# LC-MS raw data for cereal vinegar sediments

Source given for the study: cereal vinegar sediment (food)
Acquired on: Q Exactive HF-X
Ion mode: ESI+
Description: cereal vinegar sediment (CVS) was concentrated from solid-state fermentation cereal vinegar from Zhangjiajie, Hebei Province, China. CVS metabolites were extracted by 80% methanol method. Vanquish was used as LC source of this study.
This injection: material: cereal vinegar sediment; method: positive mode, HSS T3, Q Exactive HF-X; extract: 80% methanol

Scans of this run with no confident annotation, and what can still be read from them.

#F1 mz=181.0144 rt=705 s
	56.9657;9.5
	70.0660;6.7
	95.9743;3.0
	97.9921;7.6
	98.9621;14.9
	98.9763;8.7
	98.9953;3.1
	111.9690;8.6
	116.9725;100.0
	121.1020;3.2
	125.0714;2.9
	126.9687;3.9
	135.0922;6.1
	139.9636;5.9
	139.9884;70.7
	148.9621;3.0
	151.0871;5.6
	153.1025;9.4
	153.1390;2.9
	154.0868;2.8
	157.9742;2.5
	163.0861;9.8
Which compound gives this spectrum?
Reads as inorganic or metal-containing ion. Confidence 0.80.

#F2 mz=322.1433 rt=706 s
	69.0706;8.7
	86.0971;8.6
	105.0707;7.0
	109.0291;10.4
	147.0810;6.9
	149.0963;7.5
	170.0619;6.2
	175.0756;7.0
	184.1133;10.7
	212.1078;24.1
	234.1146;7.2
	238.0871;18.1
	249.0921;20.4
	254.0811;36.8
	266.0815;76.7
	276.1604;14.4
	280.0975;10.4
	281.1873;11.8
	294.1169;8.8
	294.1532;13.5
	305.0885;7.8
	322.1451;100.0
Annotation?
Losses from the precursor: C3H6 to 280.0975, C4H8 to 266.0815, C5H8 to 254.0811. By mass alone: 109.0291 C6H5O2+, 105.0707 C8H9+, 86.0971 C5H12N+, 69.0706 C5H9+. Ranked ion formulas (unconfirmed): C12H24N3O5S+ (score 0.10, explains 69%). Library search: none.

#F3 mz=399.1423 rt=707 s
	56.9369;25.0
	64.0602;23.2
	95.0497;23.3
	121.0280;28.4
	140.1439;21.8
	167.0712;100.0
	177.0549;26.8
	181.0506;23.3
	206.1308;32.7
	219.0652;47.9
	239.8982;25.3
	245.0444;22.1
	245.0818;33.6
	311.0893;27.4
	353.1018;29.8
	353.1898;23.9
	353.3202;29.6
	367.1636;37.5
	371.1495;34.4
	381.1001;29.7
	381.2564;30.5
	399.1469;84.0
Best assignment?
Losses from the precursor: CO to 371.1495, C2H6O to 353.1018. By mass alone: 140.1439 C9H18N+, 95.0497 C6H7O+. No confident formula. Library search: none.
